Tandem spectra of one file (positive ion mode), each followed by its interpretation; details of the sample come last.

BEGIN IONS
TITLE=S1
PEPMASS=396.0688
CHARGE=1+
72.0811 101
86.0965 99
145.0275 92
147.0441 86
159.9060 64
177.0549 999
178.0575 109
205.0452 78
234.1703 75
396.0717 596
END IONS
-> Low-mass fragments fit 86.0965 C5H12N+, 72.0811 C4H10N+. Observed at 141 s.

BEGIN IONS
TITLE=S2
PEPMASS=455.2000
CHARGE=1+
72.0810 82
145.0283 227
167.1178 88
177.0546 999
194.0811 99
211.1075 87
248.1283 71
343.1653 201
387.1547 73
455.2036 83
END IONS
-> Low-mass fragments fit 167.1178 C9H15N2O+, 72.0810 C4H10N+. Observed at 142 s.

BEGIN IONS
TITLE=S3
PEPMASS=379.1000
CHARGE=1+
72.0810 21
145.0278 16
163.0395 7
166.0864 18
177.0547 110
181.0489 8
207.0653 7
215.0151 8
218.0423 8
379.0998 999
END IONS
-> Best ion formula, uncertain: C16H20NaO9+. A better scan would help confirm this. Confidence 0.72. Observed at 144 s.
Fragment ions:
- 145.0278 C9H5O2+
- 163.0395 C9H7O3+
- 177.0547 C10H9O3+
- 181.0489 C9H9O4+
- 207.0653 C11H11O4+
- 379.0998 C16H20NaO9+ (precursor)
Chance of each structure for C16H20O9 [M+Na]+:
- COc1cc(C=CC(=O)O)ccc1OC1OC(CO)C(O)C(O)C1O: 0.24
- Gentiopicroside, C=CC1C2=CCOC(=O)C2=COC1OC1OC(CO)C(O)C(O)C1O: 0.08
- COc1ccc(C=CC(=O)O)cc1OC1OC(CO)C(O)C(O)C1O: 0.06
- none of these: 0.62

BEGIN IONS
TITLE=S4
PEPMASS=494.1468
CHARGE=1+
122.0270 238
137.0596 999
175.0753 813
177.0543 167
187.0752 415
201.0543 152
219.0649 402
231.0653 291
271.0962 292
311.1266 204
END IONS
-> Candidate ion formulas, none certain: C23H28NO9S+ (96% of fragment height). Observed at 145 s.

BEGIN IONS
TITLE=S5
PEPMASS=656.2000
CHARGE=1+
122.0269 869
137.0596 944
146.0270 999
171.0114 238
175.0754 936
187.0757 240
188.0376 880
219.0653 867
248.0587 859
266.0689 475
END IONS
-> Unassigned. Observed at 146 s.

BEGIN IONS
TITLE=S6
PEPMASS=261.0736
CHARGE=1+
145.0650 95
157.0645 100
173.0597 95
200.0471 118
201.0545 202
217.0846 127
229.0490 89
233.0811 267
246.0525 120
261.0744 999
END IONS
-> Best ion formula, uncertain: C12H14NaO5+. Another ion of the same compound would help confirm this. Observed at 147 s.

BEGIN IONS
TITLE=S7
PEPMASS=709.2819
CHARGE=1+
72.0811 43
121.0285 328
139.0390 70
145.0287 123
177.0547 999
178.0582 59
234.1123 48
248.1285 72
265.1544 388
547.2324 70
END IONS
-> Low-mass fragments fit 139.0390 C7H7O3+. Candidate ion formulas, none certain: C33H45N2O15+ (100% of fragment height). Observed at 149 s.

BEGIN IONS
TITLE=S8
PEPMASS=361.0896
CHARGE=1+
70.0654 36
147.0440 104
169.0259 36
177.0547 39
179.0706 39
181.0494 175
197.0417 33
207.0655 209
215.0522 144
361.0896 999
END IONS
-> Possibly a dimer of the ion at 181.0494. Low-mass fragments fit 70.0654 C4H8N+. Observed at 150 s.

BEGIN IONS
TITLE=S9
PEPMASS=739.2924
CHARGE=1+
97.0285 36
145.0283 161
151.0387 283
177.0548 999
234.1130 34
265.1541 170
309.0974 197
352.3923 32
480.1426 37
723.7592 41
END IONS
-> Candidate ion formulas, none certain: C34H47N2O16+ (80% of fragment height). Observed at 151 s.

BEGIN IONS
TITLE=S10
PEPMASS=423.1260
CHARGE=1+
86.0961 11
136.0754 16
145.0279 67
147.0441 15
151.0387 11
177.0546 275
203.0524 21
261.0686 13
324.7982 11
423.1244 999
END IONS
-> Low-mass fragments fit 136.0754 C8H10NO+. Observed at 154 s.

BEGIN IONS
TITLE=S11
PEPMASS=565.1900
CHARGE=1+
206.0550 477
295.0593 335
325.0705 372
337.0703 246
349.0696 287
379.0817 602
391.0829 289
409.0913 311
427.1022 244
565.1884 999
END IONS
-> No confident match or formula. Observed at 156 s.

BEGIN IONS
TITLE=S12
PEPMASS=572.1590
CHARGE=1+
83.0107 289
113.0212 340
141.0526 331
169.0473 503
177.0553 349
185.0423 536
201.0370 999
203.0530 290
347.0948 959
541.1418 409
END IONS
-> Best ion formula, uncertain: C22H31NNaO15+. Confidence 0.64. Observed at 156 s.
Fragment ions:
- 83.0107 C2H4NaO2+
- 113.0212 C3H6NaO3+
- 141.0526 C5H10NaO3+
- 169.0473 C6H10NaO4+
- 177.0553 C10H9O3+
- 185.0423 C6H10NaO5+
- 201.0370 C6H10NaO6+
- 203.0530 C6H12NaO6+
- 347.0948 C12H20NaO10+
- 541.1418 C21H28NNaO14+•

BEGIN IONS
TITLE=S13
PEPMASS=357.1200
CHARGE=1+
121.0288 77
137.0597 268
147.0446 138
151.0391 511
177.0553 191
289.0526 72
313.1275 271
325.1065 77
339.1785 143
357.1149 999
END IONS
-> Unknown. Observed at 159 s.

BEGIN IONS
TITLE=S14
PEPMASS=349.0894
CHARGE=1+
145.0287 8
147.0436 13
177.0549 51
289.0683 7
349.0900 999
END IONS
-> C15H18NaO8+; most likely C15H18O8 as [M+Na]+. No structure assigned. Class: Cinnamic acids and derivatives. Confidence 0.82. Observed at 162 s.
Fragment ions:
- 145.0287 C9H5O2+
- 147.0436 C9H7O2+
- 177.0549 C10H9O3+
- 289.0683 C13H14NaO6+
- 349.0900 C15H18NaO8+ (precursor)
Chance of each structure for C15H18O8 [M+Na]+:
- 5-O-(trans-feruloyl)-arabinofuranose, COc1cc(C=CC(=O)OCC2OC(O)C(O)C2O)ccc1O: 0.35
- COc1cc(C=CC(=O)OC(C(O)C=O)C(O)CO)ccc1O: 0.06
- p-Coumaroyl-glucose, O=C(C=Cc1ccc(O)cc1)C(=O)C(O)C(O)C(O)C(O)CO: 0.06
- O=CC(O)C(O)C(O)C(O)COC(=O)C=Cc1ccc(O)cc1: 0.03
- none of these: 0.50

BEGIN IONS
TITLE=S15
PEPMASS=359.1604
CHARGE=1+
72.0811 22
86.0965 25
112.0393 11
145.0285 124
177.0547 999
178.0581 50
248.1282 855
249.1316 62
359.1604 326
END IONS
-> Candidate ion formulas, none certain: C19H23N2O5+ (92% of fragment height). The first would be C19H22N2O5 as [M+H]+. Assuming C19H23N2O5+: fragment formulas: 248.1282 C14H18NO3+, 177.0547 C10H9O3+, 145.0285 C9H5O2+. Observed at 163 s.

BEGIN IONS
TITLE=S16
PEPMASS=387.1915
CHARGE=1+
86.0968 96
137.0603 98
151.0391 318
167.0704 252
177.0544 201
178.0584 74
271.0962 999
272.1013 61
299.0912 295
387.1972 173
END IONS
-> C21H27N2O5+; most likely C21H26N2O5 as [M+H]+. No structure assigned. Confidence 0.71. Observed at 164 s.
Fragment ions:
- 86.0968 C5H12N+
- 137.0603 C8H9O2+
- 151.0391 C8H7O3+
- 167.0704 C9H11O3+
- 177.0544 C10H9O3+
- 271.0962 C16H15O4+
- 299.0912 C17H15O5+

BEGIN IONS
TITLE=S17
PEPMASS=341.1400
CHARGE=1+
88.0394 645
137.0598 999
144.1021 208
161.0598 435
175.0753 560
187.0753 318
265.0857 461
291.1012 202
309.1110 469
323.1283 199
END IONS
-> Low-mass fragments fit 137.0598 C8H9O2+, 88.0394 C3H6NO2+. Observed at 165 s.

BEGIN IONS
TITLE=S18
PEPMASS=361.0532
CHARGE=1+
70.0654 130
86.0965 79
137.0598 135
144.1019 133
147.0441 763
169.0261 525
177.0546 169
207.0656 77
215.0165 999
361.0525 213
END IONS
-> Low-mass fragments fit 144.1019 C7H14NO2+, 137.0598 C8H9O2+, 86.0965 C5H12N+, 70.0654 C4H8N+. Observed at 166 s.

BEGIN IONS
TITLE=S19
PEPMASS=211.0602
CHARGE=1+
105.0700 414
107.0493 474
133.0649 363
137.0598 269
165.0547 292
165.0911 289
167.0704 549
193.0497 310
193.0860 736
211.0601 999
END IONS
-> Composition C10H11O5+; not identified further. Confidence 0.99. Observed at 167 s.
Fragment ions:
- 105.0700 C8H9+
- 107.0493 C7H7O+
- 133.0649 C9H9O+
- 137.0598 C8H9O2+
- 165.0547 C9H9O3+
- 167.0704 C9H11O3+
- 193.0497 C10H9O4+
- 211.0601 C10H11O5+ (precursor)

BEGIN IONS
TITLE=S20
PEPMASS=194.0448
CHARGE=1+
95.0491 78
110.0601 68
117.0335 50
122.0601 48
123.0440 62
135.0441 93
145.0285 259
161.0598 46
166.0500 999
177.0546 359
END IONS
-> Composition C9H8NO4+; not identified further. Confidence 1.00. Observed at 172 s.
Fragment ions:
- 95.0491 C6H7O+
- 110.0601 C6H8NO+
- 117.0335 C8H5O+
- 122.0601 C7H8NO+
- 123.0440 C7H7O2+
- 135.0441 C8H7O2+
- 166.0500 C8H8NO3+
Chance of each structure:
- DIMBOA, COc1ccc2c(c1)OC(O)C(=O)N2O as [M+H-H2O]+: 0.30
- 6-methoxy-2-oxo-1,3-benzoxazole-3-carbaldehyde, COc1ccc2c(c1)oc(=O)n2C=O as [M+H]+: 0.05
- none of these: 0.65

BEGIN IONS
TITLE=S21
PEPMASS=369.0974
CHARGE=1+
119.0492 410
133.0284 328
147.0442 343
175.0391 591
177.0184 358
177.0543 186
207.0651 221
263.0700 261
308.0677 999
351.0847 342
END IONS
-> Best ion formula, uncertain: C20H17O7+. Confidence 0.69. Observed at 173 s.
Fragment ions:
- 119.0492 C8H7O+
- 133.0284 C8H5O2+
- 147.0442 C9H7O2+
- 175.0391 C10H7O3+
- 177.0184 C9H5O4+
- 177.0543 C10H9O3+
- 207.0651 C11H11O4+
- 263.0700 C17H11O3+
- 308.0677 C18H12O5+•

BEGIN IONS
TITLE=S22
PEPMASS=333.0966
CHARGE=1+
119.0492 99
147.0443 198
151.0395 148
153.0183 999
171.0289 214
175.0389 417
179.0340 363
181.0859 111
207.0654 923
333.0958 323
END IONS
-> Tentatively COc1cc(C2CC(=O)c3c(O)cc(O)cc3O2)cc(OC)c1O or a related isomer (C17H16O7, [M+H]+). Confidence 0.51. Observed at 176 s.
Fragment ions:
- 119.0492 C8H7O+
- 147.0443 C9H7O2+
- 151.0395 C8H7O3+
- 153.0183 C7H5O4+
- 171.0289 C7H7O5+
- 175.0389 C10H7O3+
- 179.0340 C9H7O4+
- 181.0859 C10H13O3+
- 207.0654 C11H11O4+
- 333.0958 C17H17O7+ (precursor)
Chance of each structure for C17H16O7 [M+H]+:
- COc1cc(C2CC(=O)c3c(O)cc(O)cc3O2)cc(OC)c1O: 0.41
- COc1cc(C2CC(=O)c3c(O)cc(O)cc3O2)cc(O)c1OC: 0.19
- none of these: 0.40

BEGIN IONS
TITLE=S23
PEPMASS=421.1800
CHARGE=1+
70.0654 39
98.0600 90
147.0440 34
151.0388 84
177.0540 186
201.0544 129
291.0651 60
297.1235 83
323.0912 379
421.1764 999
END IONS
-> Low-mass fragments fit 98.0600 C5H8NO+, 70.0654 C4H8N+. Observed at 179 s.

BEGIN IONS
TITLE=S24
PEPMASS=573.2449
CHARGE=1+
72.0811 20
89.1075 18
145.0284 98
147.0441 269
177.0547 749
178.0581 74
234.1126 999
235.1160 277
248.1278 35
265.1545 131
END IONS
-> No confident match or formula. Observed at 180 s.

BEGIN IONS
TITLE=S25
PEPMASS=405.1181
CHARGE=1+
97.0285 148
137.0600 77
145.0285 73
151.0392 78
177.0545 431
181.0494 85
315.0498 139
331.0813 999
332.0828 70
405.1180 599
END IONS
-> Best ion formula, uncertain: C20H21O9+. Confidence 0.73. Observed at 184 s.
Fragment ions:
- 97.0285 C5H5O2+
- 137.0600 C8H9O2+
- 145.0285 C9H5O2+
- 151.0392 C8H7O3+
- 177.0545 C10H9O3+
- 181.0494 C9H9O4+
- 315.0498 C16H11O7+
- 331.0813 C17H15O7+
- 405.1180 C20H21O9+ (precursor)

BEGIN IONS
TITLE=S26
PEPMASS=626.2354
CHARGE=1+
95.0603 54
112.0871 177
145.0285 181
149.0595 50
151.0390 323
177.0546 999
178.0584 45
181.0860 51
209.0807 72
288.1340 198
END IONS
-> Low-mass fragments fit 112.0871 C5H10N3+, 95.0603 C5H7N2+. Observed at 184 s.

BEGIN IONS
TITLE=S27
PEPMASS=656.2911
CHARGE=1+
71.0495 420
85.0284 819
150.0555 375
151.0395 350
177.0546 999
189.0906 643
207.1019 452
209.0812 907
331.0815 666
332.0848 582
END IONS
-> Best ion formula, uncertain: C31H46NO14+. Confidence 0.74. Observed at 189 s.
Fragment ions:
- 71.0495 C4H7O+
- 85.0284 C4H5O2+
- 150.0555 C8H8NO2+
- 151.0395 C8H7O3+
- 177.0546 C10H9O3+
- 189.0906 C12H13O2+
- 207.1019 C12H15O3+
- 209.0812 C11H13O4+
- 331.0815 C17H15O7+

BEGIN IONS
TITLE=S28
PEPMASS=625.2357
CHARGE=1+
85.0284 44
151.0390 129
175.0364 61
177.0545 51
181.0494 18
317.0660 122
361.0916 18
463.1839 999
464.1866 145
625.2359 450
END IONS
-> Best ion formula, uncertain: C30H38N2NaO11+. Another ion of the same compound would help confirm this. Confidence 0.61. Observed at 192 s.
Fragment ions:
- 85.0284 C4H5O2+
- 151.0390 C8H7O3+
- 175.0364 C8H8NaO3+
- 177.0545 C10H9O3+
- 317.0660 C16H13O7+
- 463.1839 C24H28N2NaO6+
- 625.2359 C30H38N2NaO11+ (precursor)

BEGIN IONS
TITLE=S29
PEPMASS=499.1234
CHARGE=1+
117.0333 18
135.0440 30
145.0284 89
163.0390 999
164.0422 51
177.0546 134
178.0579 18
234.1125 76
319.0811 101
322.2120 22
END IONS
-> Tentatively Isochlorogenic acid A, O=C(C=Cc1ccc(O)c(O)c1)OC1CC(O)(C(=O)O)CC(OC(=O)C=Cc2ccc(O)c(O)c2)C1O (C25H24O12, [M+H-H2O]+). Class: Organooxygen compounds. Confidence 0.64. Observed at 194 s.
Fragment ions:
- 145.0284 C9H5O2+
- 163.0390 C9H7O3+
- 177.0546 C10H9O3+
- 319.0811 C16H15O7+
Chance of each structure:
- Isochlorogenic acid A, O=C(C=Cc1ccc(O)c(O)c1)OC1CC(O)(C(=O)O)CC(OC(=O)C=Cc2ccc(O)c(O)c2)C1O as [M+H-H2O]+: 0.64
- 3,4-di-O-caffeoylquinic acid, O=C(C=Cc1ccc(O)c(O)c1)OC1CC(O)(C(=O)O)CC(O)C1OC(=O)C=Cc1ccc(O)c(O)c1 as [M+H-H2O]+: 0.06
- Cynarin, O=C(C=Cc1ccc(O)c(O)c1)OC1CC(OC(=O)C=Cc2ccc(O)c(O)c2)(C(=O)O)CC(O)C1O as [M+H-H2O]+: 0.06
- 3,4-Dicaffeoyl-1,5-quinolactone, O=C(C=Cc1ccc(O)c(O)c1)OC1CC2(O)CC(OC2=O)C1OC(=O)C=Cc1ccc(O)c(O)c1 as [M+H]+: 0.05
- none of these: 0.19

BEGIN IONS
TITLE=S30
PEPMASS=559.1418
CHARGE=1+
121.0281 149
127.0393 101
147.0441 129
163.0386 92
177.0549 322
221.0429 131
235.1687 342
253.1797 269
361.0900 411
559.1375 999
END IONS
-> Low-mass fragments fit 127.0393 C6H7O3+. Observed at 196 s.

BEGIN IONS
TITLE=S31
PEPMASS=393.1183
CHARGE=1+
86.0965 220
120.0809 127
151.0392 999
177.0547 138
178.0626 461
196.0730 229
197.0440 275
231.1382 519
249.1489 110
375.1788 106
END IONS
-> Low-mass fragments fit 120.0809 C8H10N+, 86.0965 C5H12N+. Observed at 201 s.

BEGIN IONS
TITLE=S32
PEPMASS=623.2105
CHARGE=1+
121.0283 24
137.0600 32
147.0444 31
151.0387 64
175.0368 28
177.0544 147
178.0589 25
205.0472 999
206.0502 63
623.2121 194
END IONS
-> C31H36NaO12+; most likely C31H36O12 as [M+Na]+. No structure assigned. Confidence 0.86. Observed at 205 s.
Fragment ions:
- 151.0387 C8H7O3+
- 177.0544 C10H9O3+
- 205.0472 C9H10NaO4+
- 623.2121 C31H36NaO12+ (precursor)

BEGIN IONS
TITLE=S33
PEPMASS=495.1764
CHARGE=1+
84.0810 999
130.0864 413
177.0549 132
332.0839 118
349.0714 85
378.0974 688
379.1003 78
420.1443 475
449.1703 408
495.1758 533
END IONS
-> Mass differences fit CH2O2 to 449.1703, C2H5NO2 to 420.1443. Low-mass fragments fit 130.0864 C6H12NO2+, 84.0810 C5H10N+. Observed at 209 s.

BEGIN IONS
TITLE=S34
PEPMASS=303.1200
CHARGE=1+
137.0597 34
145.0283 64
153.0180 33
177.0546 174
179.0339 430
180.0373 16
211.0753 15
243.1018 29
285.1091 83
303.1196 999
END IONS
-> C15H20NaO5+; most likely C15H20O5 as [M+Na]+. No structure assigned. Confidence 0.76. Observed at 211 s.
Fragment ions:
- 137.0597 C8H9O2+
- 145.0283 C9H5O2+
- 153.0180 C7H5O4+
- 177.0546 C10H9O3+
- 179.0339 C9H7O4+
- 243.1018 C15H15O3+
- 285.1091 C15H18NaO4+
- 303.1196 C15H20NaO5+ (precursor)

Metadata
Source given for the study: C57BL/6N
Instrument: Q Exactive
Sample: material: rodent bedding; method: C18 reverse phase, positive mode, Q Exactive; latitude and longitude as deposited: 42.06 N, 87.67 W; extract: methanol-water (1:1); time: post stress
Project: ONR Primary - Stool
Accession: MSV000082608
